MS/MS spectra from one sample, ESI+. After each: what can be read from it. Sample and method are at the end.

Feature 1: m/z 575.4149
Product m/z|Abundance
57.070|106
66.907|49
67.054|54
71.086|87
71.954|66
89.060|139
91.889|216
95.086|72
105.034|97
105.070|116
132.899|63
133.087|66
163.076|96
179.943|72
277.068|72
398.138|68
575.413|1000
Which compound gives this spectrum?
Best ion formula, uncertain: C29H60NaO9+. Another ion of the same compound would help confirm this. RT = 6.1 min.
Annotated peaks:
57.070 = C4H9+
67.054 = C5H7+
71.086 = C5H11+
89.060 = C4H9O2+
95.086 = C7H11+
105.034 = C7H5O+
105.070 = C8H9+
133.087 = C6H13O3+
163.076 = C10H11O2+
575.413 = C29H60NaO9+ precursor

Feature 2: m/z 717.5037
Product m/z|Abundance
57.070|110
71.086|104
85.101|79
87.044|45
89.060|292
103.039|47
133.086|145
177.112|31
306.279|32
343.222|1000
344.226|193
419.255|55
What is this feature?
By mass alone: 133.086 C6H13O3+, 89.060 C4H9O2+, 85.101 C6H13+, 71.086 C5H11+, 57.070 C4H9+. RT = 6.2 min

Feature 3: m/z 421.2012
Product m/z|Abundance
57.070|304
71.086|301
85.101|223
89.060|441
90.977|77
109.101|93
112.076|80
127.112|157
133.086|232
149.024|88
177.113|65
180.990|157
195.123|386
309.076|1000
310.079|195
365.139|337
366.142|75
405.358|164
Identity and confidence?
Best ion formula, uncertain: C26H29O5+. RT = 6.6 min.
Structure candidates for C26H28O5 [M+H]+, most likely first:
0.14 COc1ccc(-c2coc3c(CC=C(C)C)c(O)c(CC=C(C)C)c(O)c3c2=O)cc1
0.86 none of these
Annotated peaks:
57.070 = C4H9+
71.086 = C5H11+
85.101 = C6H13+
109.101 = C8H13+
127.112 = C8H15O+
149.024 = C8H5O3+
195.123 = C8H19O5+
309.076 = C18H13O5+
365.139 = C22H21O5+ (C4H8 lost)

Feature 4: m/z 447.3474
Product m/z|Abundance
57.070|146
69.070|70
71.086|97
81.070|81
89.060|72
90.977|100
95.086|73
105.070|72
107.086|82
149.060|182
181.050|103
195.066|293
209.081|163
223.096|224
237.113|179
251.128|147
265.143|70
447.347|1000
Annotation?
Best ion formula, uncertain: C28H47O4+. RT = 6.6 min.
Annotated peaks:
57.070 = C4H9+
69.070 = C5H9+
71.086 = C5H11+
81.070 = C6H9+
95.086 = C7H11+
105.070 = C8H9+
107.086 = C8H11+
149.060 = C9H9O2+
181.050 = C9H9O4+
195.066 = C10H11O4+
209.081 = C11H13O4+
223.096 = C12H15O4+
237.113 = C13H17O4+
251.128 = C14H19O4+
265.143 = C15H21O4+
447.347 = C28H47O4+ precursor

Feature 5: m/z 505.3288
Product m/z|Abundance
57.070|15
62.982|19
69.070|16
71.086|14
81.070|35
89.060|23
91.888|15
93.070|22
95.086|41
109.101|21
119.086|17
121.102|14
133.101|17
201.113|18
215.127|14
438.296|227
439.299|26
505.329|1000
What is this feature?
The ion is C31H46NaO4+. Another ion of the same compound would help confirm this. RT = 6.6 min

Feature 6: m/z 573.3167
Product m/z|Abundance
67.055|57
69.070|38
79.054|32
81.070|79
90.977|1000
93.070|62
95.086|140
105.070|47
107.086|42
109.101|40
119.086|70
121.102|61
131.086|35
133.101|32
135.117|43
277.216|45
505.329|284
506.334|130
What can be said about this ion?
By mass alone: 121.102 C9H13+, 119.086 C9H11+, 95.086 C7H11+, 93.070 C7H9+, 81.070 C6H9+, 67.055 C5H7+. RT = 6.7 min

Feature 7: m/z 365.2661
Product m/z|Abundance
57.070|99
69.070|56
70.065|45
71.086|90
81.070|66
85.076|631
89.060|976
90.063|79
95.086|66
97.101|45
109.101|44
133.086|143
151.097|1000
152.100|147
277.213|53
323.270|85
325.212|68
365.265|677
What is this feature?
Best ion formula, uncertain: C20H38NaO4+. Another ion of the same compound would help confirm this. RT = 6.7 min.
Annotated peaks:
57.070 = C4H9+
69.070 = C5H9+
71.086 = C5H11+
81.070 = C6H9+
95.086 = C7H11+
97.101 = C7H13+
109.101 = C8H13+
151.097 = C6H15O4+
277.213 = C16H30NaO2+ (C4H8O2 lost)
365.265 = C20H38NaO4+ precursor

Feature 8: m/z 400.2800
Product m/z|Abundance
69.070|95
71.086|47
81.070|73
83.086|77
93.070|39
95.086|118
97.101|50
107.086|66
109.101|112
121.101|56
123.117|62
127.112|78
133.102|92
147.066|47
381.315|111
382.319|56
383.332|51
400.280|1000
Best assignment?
By mass alone: 147.066 C6H11O4+, 133.102 C10H13+, 127.112 C8H15O+, 123.117 C9H15+, 121.101 C9H13+, 109.101 C8H13+, 107.086 C8H11+, 97.101 C7H13+, 95.086 C7H11+, 93.070 C7H9+, 83.086 C6H11+, 81.070 C6H9+, 71.086 C5H11+, 69.070 C5H9+. RT = 6.7 min

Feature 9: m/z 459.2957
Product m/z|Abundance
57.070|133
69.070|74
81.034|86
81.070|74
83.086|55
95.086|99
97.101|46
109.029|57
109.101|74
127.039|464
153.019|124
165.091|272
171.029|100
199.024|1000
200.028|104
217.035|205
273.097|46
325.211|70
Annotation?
C24H43O8+; most likely C24H42O8 as [M+H]+. No structure assigned. RT = 6.7 min.
Structure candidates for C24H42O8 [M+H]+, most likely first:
0.05 tetrabutyl butane-1,2,3,4-tetracarboxylate, CCCCOC(=O)CC(C(=O)OCCCC)C(CC(=O)OCCCC)C(=O)OCCCC
0.05 tetrakis(2-methylpropyl) butane-1,2,3,4-tetracarboxylate, CC(C)COC(=O)CC(C(=O)OCC(C)C)C(CC(=O)OCC(C)C)C(=O)OCC(C)C
0.90 none of these
Annotated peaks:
57.070 = C4H9+
69.070 = C5H9+
81.034 = C5H5O+
81.070 = C6H9+
83.086 = C6H11+
95.086 = C7H11+
97.101 = C7H13+
109.029 = C6H5O2+
109.101 = C8H13+
127.039 = C6H7O3+
153.019 = C7H5O4+
165.091 = C10H13O2+
171.029 = C7H7O5+
199.024 = C8H7O6+
217.035 = C8H9O7+
273.097 = C12H17O7+

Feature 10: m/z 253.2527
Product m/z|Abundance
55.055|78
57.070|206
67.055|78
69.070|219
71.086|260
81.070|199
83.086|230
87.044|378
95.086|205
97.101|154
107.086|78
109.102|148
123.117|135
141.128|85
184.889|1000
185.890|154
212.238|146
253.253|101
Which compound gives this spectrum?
Best ion formula, uncertain: C17H33O+. RT = 6.8 min.
Annotated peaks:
55.055 = C4H7+
57.070 = C4H9+
67.055 = C5H7+
69.070 = C5H9+
71.086 = C5H11+
81.070 = C6H9+
83.086 = C6H11+
95.086 = C7H11+
97.101 = C7H13+
107.086 = C8H11+
109.102 = C8H13+
123.117 = C9H15+
141.128 = C9H17O+
253.253 = C17H33O+ precursor

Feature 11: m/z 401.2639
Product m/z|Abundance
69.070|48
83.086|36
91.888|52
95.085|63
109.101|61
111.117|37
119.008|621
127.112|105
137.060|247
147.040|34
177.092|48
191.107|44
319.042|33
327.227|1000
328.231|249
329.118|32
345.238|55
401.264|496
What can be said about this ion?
By mass alone: 137.060 C8H9O2+, 127.112 C8H15O+, 109.101 C8H13+, 95.085 C7H11+. RT = 6.9 min

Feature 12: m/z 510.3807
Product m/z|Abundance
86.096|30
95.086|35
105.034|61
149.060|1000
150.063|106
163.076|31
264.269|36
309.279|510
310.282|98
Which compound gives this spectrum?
Candidate ion formulas, none certain: C29H52NO6+ 0.28. RT = 7.0 min

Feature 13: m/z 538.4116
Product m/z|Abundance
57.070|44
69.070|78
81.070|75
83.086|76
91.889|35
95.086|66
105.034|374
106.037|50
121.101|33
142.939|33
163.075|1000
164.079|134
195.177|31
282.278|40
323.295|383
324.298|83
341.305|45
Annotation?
By mass alone: 95.086 C7H11+, 83.086 C6H11+, 81.070 C6H9+, 69.070 C5H9+. Candidate ion formulas, none certain: C31H56NO6+ 0.30. RT = 7.4 min

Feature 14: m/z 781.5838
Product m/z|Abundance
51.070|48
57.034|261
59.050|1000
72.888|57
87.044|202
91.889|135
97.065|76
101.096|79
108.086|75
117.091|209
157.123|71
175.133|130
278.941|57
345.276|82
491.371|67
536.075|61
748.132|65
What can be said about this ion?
By mass alone: 157.123 C9H17O2+, 117.091 C6H13O2+, 101.096 C6H13O+, 97.065 C6H9O+, 87.044 C4H7O2+, 59.050 C3H7O+, 57.034 C3H5O+. RT = 7.8 min

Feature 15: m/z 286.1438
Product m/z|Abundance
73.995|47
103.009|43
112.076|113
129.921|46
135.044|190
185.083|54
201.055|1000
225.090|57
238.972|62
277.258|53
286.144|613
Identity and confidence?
Likely Piperine, O=C(C=CC=Cc1ccc2c(c1)OCO2)N1CCCCC1 (C17H19NO3, [M+H]+). RT = 8.0 min.
Structure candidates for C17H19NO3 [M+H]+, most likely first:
0.88 Piperine, O=C(C=CC=Cc1ccc2c(c1)OCO2)N1CCCCC1
0.12 none of these
Annotated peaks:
112.076 = C6H10NO+
135.044 = C8H7O2+
201.055 = C12H9O3+ (C5H11N lost)
225.090 = C15H13O2+ (C2H7NO lost)
286.144 = C17H20NO3+ precursor

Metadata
Source: Homo sapiens
Instrument: Q Exactive
Study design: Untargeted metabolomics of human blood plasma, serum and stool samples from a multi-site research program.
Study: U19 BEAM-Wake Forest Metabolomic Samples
